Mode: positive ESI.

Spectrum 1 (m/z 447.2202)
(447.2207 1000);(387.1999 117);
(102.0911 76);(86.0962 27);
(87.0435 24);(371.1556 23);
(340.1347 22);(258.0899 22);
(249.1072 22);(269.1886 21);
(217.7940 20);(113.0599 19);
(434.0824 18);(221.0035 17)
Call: [M+Na]+ of C20H32N4O6; a weak lead is Trichocyclodipeptide C, CC(=O)NCCCC1NC(=O)C(CCCNC(=O)C=C(C)CCOC(C)=O)NC1=O or something close to it. A better scan would help confirm this. Confidence 0.65. Retention time: 169 s.
Chance of each structure for C20H32N4O6 [M+Na]+: Trichocyclodipeptide C, CC(=O)NCCCC1NC(=O)C(CCCNC(=O)C=C(C)CCOC(C)=O)NC1=O 0.65 | something else 0.35
Assigned peaks: m/z 86.0962 C5H12N+ | m/z 87.0435 C4H7O2+ | m/z 102.0911 C5H12NO+ | m/z 113.0599 C6H9O2+ | m/z 221.0035 C6H4N3NaO5+• | m/z 249.1072 C9H17N2O6+ | m/z 340.1347 C12H21N4NaO6+• | m/z 371.1556 C18H24N2NaO5+ (loss of C2H8N2O) | m/z 387.1999 C18H28N4NaO4+ (loss of C2H4O2) | m/z 447.2207 C20H32N4NaO6+ precursor

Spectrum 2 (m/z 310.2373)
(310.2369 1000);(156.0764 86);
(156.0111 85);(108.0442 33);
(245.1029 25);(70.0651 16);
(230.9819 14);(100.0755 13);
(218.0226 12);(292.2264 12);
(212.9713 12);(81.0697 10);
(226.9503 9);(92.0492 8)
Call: Ion formula C18H32NO3+; adduct and structure open. A better scan would help confirm this. Retention time: 229 s.

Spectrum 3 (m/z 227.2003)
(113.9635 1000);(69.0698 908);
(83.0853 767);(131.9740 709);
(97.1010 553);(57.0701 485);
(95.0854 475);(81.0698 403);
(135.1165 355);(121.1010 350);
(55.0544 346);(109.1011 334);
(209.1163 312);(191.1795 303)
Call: C14H27O2+; most likely C14H26O2 as [M+H]+. No structure assigned. Confidence 0.77. Retention time: 11 s.
Assigned peaks: m/z 55.0544 C4H7+ | m/z 57.0701 C4H9+ | m/z 69.0698 C5H9+ | m/z 81.0698 C6H9+ | m/z 83.0853 C6H11+ | m/z 95.0854 C7H11+ | m/z 97.1010 C7H13+ | m/z 109.1011 C8H13+ | m/z 121.1010 C9H13+ | m/z 191.1795 C14H23+ (loss of 2 H2O)

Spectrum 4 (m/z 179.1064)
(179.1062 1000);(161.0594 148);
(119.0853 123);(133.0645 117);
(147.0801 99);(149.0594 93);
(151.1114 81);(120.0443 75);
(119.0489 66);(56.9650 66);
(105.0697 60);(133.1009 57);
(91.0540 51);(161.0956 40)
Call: Ion formula C11H15O2+; adduct and structure open. Confidence 1.00. Retention time: 219 s.
Assigned peaks: m/z 91.0540 C7H7+ (loss of C4H8O2) | m/z 105.0697 C8H9+ (loss of C3H6O2) | m/z 119.0489 C8H7O+ (loss of C3H8O) | m/z 119.0853 C9H11+ (loss of C2H4O2) | m/z 133.0645 C9H9O+ (loss of C2H6O) | m/z 133.1009 C10H13+ (loss of CH2O2) | m/z 147.0801 C10H11O+ (loss of CH4O) | m/z 149.0594 C9H9O2+ (loss of C2H6) | m/z 151.1114 C10H15O+ (loss of CO) | m/z 161.0956 C11H13O+ (loss of H2O) | m/z 179.1062 C11H15O2+ precursor

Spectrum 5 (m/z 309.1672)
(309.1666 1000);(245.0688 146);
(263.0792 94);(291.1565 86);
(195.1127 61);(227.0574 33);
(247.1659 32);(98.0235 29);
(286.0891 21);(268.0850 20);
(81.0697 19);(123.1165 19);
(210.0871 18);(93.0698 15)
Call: Ion formula probably C15H26NaO5+. Another ion of the same compound would help confirm this. Retention time: 209 s.

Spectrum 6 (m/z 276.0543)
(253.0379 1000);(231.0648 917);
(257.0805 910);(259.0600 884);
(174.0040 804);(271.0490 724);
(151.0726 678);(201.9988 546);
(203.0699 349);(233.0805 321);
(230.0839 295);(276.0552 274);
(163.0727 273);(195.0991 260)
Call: No formula scored well. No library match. Retention time: 161 s.

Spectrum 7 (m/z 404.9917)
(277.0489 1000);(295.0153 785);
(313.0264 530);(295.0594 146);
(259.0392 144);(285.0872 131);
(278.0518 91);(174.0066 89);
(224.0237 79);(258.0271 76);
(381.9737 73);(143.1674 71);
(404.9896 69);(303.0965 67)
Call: Formula candidates: C18H11ClO7P+ (64% of fragment height). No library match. Retention time: 72 s.

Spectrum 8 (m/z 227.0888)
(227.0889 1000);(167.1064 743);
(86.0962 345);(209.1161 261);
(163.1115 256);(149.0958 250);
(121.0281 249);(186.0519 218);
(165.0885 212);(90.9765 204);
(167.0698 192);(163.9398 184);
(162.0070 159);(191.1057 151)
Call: No formula scored well. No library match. Retention time: 129 s.

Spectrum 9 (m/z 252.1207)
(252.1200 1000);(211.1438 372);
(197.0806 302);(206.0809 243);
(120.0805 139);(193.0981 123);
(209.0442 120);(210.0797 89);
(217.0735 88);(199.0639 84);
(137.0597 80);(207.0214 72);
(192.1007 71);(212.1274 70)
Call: Ion formula probably C11H19NNaO4+. Another ion of the same compound would help confirm this. Retention time: 161 s.

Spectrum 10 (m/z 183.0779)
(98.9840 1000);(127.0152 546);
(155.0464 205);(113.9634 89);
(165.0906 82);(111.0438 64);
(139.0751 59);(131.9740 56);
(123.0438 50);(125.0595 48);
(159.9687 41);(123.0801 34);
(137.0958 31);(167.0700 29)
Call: [M+H]+ of C6H15O4P; best candidate, uncertain: Triethyl phosphate, CCOP(=O)(OCC)OCC. A better scan would help confirm this. Confidence 0.61. Retention time: 208 s.
Chance of each structure for C6H15O4P [M+H]+: Triethyl phosphate, CCOP(=O)(OCC)OCC 0.61 | something else 0.39
Assigned peaks: m/z 98.9840 H4O4P+ (loss of C6H12) | m/z 127.0152 C2H8O4P+ (loss of C4H8) | m/z 155.0464 C4H12O4P+ (loss of C2H4)

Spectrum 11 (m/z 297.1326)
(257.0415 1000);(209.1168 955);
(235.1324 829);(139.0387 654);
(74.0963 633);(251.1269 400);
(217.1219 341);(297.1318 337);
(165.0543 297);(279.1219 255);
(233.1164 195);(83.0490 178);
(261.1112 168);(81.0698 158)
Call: C15H21O6+; most likely C15H20O6 as [M+H]+. No structure assigned. Confidence 0.96. Retention time: 222 s.
Assigned peaks: m/z 81.0698 C6H9+ | m/z 83.0490 C5H7O+ | m/z 139.0387 C7H7O3+ | m/z 165.0543 C9H9O3+ | m/z 209.1168 C12H17O3+ (loss of C3H4O3) | m/z 217.1219 C14H17O2+ (loss of CH4O4) | m/z 233.1164 C14H17O3+ (loss of CH2O2 + H2O) | m/z 235.1324 C14H19O3+ (loss of CH2O3) | m/z 251.1269 C14H19O4+ (loss of CH2O2) | m/z 261.1112 C15H17O4+ (loss of 2 H2O) | m/z 279.1219 C15H19O5+ (loss of H2O) | m/z 297.1318 C15H21O6+ precursor

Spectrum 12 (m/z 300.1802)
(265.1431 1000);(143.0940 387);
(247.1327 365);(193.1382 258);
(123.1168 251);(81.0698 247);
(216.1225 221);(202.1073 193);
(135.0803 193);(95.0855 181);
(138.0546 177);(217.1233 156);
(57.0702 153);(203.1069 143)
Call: Ion formula probably C15H26NO5+. Confidence 0.84. Retention time: 154 s.
Assigned peaks: m/z 57.0702 C4H9+ | m/z 81.0698 C6H9+ | m/z 95.0855 C7H11+ | m/z 123.1168 C9H15+ | m/z 135.0803 C9H11O+ | m/z 202.1073 C9H16NO4+ (loss of C6H10O) | m/z 203.1069 C13H15O2+ (loss of C2H11NO3) | m/z 216.1225 C10H18NO4+ (loss of C5H8O) | m/z 247.1327 C15H19O3+ (loss of 2 H2O + NH3) | m/z 265.1431 C15H21O4+ (loss of H2O + NH3)

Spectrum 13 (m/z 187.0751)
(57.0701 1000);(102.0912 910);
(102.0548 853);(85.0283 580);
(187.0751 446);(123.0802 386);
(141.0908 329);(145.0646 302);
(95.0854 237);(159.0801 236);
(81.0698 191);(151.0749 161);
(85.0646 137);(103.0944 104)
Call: Ion formula probably C12H11O2+. Retention time: 144 s.

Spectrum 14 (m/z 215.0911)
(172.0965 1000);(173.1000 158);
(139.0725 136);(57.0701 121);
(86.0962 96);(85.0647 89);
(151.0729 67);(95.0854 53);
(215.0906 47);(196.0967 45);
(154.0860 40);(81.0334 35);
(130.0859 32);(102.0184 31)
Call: Ion formula C10H15O5+; adduct and structure open. A better scan would help confirm this. Some main peaks are unassigned, so the spectrum may be mixed. Retention time: 43 s.

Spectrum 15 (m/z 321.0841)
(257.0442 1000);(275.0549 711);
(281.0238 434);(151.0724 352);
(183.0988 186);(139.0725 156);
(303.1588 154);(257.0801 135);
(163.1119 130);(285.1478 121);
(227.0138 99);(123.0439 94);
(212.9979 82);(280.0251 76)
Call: Fragments with one fitting formula: 123.0439 C7H7O2+. No formula scored well. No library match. Retention time: 42 s.

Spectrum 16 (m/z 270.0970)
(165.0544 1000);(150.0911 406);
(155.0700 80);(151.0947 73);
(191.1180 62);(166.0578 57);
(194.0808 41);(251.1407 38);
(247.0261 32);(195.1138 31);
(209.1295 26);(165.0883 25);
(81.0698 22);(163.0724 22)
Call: Ion formula probably C12H16NO6+. Confidence 0.51. Retention time: 175 s.
Assigned peaks: m/z 150.0911 C9H12NO+ | m/z 155.0700 C8H11O3+ | m/z 165.0544 C9H9O3+ | m/z 194.0808 C10H12NO3+ (loss of C2H4O3)

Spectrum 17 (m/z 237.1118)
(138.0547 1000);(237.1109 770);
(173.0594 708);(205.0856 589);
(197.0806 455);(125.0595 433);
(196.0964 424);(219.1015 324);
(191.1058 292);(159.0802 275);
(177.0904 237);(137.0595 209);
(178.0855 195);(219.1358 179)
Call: Ion formula C13H17O4+; adduct and structure open. Confidence 0.99. Retention time: 253 s.
Assigned peaks: m/z 125.0595 C7H9O2+ | m/z 137.0595 C8H9O2+ | m/z 159.0802 C11H11O+ (loss of C2H6O3) | m/z 173.0594 C11H9O2+ (loss of C2H8O2) | m/z 177.0904 C11H13O2+ (loss of C2H4O2) | m/z 191.1058 C12H15O2+ (loss of CH2O2) | m/z 197.0806 C10H13O4+ (loss of C3H4) | m/z 205.0856 C12H13O3+ (loss of CH4O) | m/z 219.1015 C13H15O3+ (loss of H2O) | m/z 237.1109 C13H17O4+ precursor

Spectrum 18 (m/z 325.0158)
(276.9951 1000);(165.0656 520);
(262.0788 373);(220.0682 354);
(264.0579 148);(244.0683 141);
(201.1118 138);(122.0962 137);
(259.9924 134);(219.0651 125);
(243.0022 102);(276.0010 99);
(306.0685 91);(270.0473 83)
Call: Fragments with one fitting formula: 122.0962 C8H12N+. No formula scored well. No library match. Retention time: 212 s.

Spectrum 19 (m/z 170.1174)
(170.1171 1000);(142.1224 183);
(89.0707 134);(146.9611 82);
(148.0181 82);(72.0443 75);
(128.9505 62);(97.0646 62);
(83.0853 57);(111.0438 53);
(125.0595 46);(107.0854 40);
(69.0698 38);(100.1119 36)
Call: C9H16NO2+; most likely C9H15NO2 as [M+H]+. No structure assigned. Confidence 0.89. Retention time: 195 s.
Assigned peaks: m/z 69.0698 C5H9+ | m/z 72.0443 C3H6NO+ (loss of C6H10O) | m/z 83.0853 C6H11+ (loss of C3H5NO2) | m/z 97.0646 C6H9O+ (loss of C3H7NO) | m/z 100.1119 C6H14N+ (loss of C3H2O2) | m/z 107.0854 C8H11+ (loss of CH5NO2) | m/z 111.0438 C6H7O2+ (loss of C3H9N) | m/z 125.0595 C7H9O2+ (loss of C2H7N) | m/z 142.1224 C8H16NO+ (loss of CO) | m/z 170.1171 C9H16NO2+ precursor

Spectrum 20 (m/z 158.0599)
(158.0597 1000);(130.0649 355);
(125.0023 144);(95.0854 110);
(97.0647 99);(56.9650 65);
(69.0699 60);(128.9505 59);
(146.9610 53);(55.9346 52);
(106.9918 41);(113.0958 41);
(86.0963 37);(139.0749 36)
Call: Ion formula probably C10H8NO+. Retention time: 169 s.

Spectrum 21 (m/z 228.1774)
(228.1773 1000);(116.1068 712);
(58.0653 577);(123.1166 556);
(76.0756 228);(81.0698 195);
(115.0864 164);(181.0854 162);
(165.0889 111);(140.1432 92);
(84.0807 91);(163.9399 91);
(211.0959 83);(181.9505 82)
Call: Fragments with one fitting formula: 140.1432 C9H18N+, 123.1166 C9H15+, 84.0807 C5H10N+, 81.0698 C6H9+, 58.0653 C3H8N+. No formula scored well. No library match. Retention time: 153 s.

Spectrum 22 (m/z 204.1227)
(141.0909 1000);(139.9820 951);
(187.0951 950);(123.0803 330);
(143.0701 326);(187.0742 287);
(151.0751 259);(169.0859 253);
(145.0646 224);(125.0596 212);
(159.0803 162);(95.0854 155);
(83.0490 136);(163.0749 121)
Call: C9H18NO4+; most likely C9H14O4 as [M+NH4]+. No structure assigned. Retention time: 148 s.

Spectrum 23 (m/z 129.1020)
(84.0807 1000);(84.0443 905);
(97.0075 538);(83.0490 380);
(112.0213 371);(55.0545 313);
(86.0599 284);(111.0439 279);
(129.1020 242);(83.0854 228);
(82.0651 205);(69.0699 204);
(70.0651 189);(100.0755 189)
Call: C6H13N2O+; most likely C6H12N2O as [M+H]+. No structure assigned. Confidence 0.77. Retention time: 40 s.
Assigned peaks: m/z 55.0545 C4H7+ (loss of C2H6N2O) | m/z 69.0699 C5H9+ (loss of CH4N2O) | m/z 70.0651 C4H8N+ (loss of C2H5NO) | m/z 82.0651 C5H8N+ (loss of CH5NO) | m/z 83.0490 C5H7O+ (loss of CH6N2) | m/z 84.0443 C4H6NO+ (loss of C2H7N) | m/z 84.0807 C5H10N+ (loss of CH3NO) | m/z 86.0599 C4H8NO+ (loss of C2H5N) | m/z 100.0755 C5H10NO+ (loss of CH3N) | m/z 129.1020 C6H13N2O+ precursor

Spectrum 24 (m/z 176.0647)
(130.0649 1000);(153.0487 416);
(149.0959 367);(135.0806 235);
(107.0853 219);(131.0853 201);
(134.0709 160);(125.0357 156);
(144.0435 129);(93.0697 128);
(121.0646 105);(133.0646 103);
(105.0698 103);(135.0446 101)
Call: Fragments with one fitting formula: 131.0853 C10H11+, 105.0698 C8H9+. No formula scored well. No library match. Retention time: 201 s.

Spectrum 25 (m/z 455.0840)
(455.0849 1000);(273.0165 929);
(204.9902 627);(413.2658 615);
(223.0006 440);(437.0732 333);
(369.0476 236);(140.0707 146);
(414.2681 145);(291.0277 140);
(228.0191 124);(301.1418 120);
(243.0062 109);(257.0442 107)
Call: Mass differences fit H2O to 437.0732. Fragments with one fitting formula: 140.0707 C7H10NO2+. No formula scored well. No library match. Retention time: 43 s.

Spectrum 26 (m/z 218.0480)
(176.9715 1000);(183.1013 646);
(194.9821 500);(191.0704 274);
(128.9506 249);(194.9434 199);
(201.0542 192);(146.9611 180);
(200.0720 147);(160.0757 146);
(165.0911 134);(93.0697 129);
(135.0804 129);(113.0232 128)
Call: Fragments with one fitting formula: 113.0232 C5H5O3+, 93.0697 C7H9+. No formula scored well. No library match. Retention time: 156 s.

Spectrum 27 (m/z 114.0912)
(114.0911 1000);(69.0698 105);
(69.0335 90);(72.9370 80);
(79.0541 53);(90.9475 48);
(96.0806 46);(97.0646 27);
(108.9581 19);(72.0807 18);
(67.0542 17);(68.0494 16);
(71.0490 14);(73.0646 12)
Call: [M+H]+ of C6H11NO, probably Caprolactam, OC1=NCCCCC1. Confidence 0.72. Retention time: 86 s.
Chance of each structure: Caprolactam, OC1=NCCCCC1 as [M+H]+ 0.72 | Aminocaproic acid, NCCCCCC(=O)O as [M+H-H2O]+ 0.08 | something else 0.20
Assigned peaks: m/z 67.0542 C5H7+ (loss of CH5NO) | m/z 68.0494 C4H6N+ (loss of C2H6O) | m/z 69.0335 C4H5O+ (loss of C2H7N) | m/z 69.0698 C5H9+ (loss of CH3NO) | m/z 71.0490 C4H7O+ (loss of C2H5N) | m/z 72.0807 C4H10N+ (loss of C2H2O) | m/z 73.0646 C4H9O+ (loss of C2H3N) | m/z 79.0541 C6H7+ (loss of H2O + NH3) | m/z 96.0806 C6H10N+ (loss of H2O) | m/z 97.0646 C6H9O+ (loss of NH3) | m/z 114.0911 C6H12NO+ precursor

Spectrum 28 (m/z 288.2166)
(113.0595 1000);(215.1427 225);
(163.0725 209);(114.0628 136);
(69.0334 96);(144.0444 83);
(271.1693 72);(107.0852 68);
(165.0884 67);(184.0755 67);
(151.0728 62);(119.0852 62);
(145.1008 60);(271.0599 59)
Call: C15H30NO4+; most likely C15H26O4 as [M+NH4]+. No structure assigned. Confidence 0.76. Retention time: 237 s.
Assigned peaks: m/z 69.0334 C4H5O+ | m/z 107.0852 C8H11+ | m/z 113.0595 C6H9O2+ | m/z 119.0852 C9H11+ | m/z 145.1008 C11H13+

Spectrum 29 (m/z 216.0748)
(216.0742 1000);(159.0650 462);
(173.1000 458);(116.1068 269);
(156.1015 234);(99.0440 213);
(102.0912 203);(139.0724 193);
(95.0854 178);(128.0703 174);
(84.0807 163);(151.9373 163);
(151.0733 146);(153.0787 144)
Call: Fragments with one fitting formula: 159.0650 C7H11O4+, 99.0440 C5H7O2+, 95.0854 C7H11+, 84.0807 C5H10N+. Often a marker: 84.0807 (lysine or pipecolate immonium); isomers are possible. No formula scored well. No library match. Retention time: 66 s.

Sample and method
Species: Alternaria
Mass spectrometer: Q Exactive
Preparation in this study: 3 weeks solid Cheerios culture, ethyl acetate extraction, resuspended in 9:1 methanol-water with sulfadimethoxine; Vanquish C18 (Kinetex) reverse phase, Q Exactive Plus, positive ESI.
Run details: material: fungal culture extract; time: 3 weeks; method: C18 reverse phase, positive ESI, Q Exactive; extract: ethyl acetate
Study: Chemical and Genetic Fungal Diversity
Keywords: LCMS, ALTERNARIA
Accession: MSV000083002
